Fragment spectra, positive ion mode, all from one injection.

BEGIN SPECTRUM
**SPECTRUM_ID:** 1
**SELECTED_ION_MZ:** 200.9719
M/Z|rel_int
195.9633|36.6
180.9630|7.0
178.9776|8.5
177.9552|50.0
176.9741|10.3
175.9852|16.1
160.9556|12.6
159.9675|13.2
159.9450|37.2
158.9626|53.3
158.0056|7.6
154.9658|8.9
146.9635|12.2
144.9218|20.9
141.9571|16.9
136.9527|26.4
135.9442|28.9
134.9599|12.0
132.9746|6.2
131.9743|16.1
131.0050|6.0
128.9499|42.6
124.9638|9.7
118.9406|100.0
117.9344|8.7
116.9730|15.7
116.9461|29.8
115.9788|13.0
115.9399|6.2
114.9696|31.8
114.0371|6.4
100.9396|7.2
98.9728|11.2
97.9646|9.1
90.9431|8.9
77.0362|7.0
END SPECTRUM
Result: Likely inorganic or metal-containing ion. (p = 0.80). Elutes at 15.0 min.

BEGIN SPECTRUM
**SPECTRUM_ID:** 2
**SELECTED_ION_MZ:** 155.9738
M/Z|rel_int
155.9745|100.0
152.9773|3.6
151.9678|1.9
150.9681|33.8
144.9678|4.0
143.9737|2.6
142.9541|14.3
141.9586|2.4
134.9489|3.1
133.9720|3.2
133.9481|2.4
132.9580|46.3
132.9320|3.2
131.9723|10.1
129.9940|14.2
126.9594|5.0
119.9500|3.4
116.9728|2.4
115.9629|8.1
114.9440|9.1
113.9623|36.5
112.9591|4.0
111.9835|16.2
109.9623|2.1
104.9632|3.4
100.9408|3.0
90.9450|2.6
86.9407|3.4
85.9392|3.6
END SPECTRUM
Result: Likely inorganic or metal-containing ion. (p = 0.80). Elutes at 14.9 min.

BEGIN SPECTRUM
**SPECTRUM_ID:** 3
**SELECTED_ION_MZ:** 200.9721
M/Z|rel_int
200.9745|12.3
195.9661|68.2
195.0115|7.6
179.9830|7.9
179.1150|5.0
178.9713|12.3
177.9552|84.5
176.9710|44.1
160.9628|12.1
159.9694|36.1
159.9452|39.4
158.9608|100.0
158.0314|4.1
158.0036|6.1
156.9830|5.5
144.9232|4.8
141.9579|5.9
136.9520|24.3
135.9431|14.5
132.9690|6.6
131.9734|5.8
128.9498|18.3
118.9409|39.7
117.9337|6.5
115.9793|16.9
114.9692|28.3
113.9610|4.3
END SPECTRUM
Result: Likely inorganic or metal-containing ion. (p = 0.80). Elutes at 14.9 min.

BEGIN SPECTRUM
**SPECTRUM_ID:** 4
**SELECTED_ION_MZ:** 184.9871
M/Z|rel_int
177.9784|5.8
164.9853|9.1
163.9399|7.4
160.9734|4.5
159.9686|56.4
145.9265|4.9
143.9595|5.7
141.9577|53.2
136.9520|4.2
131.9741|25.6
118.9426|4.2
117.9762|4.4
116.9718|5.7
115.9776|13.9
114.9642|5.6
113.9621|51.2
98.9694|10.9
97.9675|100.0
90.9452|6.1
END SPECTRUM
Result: Likely inorganic or metal-containing ion. (p = 0.80). Elutes at 15.0 min.

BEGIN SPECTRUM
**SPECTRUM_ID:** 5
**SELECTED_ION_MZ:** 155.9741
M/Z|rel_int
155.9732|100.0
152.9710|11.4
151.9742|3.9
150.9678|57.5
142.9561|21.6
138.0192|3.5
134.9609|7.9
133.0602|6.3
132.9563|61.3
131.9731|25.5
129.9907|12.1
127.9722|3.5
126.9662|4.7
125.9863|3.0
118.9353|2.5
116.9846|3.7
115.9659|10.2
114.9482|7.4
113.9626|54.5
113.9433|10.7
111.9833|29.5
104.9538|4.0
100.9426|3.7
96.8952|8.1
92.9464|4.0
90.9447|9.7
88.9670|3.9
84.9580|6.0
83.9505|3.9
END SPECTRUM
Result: Likely inorganic or metal-containing ion. (p = 0.80). Elutes at 14.9 min.

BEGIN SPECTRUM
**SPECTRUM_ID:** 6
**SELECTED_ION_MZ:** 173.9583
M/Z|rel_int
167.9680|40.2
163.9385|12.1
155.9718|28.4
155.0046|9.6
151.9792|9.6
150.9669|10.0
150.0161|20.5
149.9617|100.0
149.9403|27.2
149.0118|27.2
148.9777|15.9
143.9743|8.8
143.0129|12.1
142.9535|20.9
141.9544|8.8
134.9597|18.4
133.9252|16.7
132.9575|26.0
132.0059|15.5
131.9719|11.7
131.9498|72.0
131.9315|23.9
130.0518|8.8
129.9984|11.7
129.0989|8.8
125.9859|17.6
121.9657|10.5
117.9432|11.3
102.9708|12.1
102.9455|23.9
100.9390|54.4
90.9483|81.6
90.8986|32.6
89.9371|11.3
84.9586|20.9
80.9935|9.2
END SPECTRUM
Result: Likely inorganic or metal-containing ion. (p = 0.65). Elutes at 15.0 min.

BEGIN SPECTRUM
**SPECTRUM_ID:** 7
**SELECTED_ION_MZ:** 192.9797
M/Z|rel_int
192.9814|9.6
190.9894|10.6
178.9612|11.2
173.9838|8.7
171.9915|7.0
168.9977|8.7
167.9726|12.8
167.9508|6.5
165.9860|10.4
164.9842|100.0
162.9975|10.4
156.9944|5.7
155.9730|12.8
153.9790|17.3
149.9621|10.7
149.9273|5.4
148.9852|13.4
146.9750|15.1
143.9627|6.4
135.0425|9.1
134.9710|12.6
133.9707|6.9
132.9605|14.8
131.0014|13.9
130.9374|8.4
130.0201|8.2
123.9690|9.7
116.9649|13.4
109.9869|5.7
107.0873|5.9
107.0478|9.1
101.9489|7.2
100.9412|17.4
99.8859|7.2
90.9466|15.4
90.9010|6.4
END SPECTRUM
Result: Likely inorganic or metal-containing ion. (p = 0.65). Elutes at 15.0 min.

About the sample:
Species: Mus musculus
Instrument: maXis
Preparation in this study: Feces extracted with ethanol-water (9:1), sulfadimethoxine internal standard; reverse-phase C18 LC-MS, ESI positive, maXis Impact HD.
Health: NASH, HCC, no IgA
Treatment: high-fat diet
Time: 11 months
Antibiotics: none
Genotype: Iga knockout
Material: feces
Strain: C57Bl/6
Extract: ethanol-water (9:1)
Method: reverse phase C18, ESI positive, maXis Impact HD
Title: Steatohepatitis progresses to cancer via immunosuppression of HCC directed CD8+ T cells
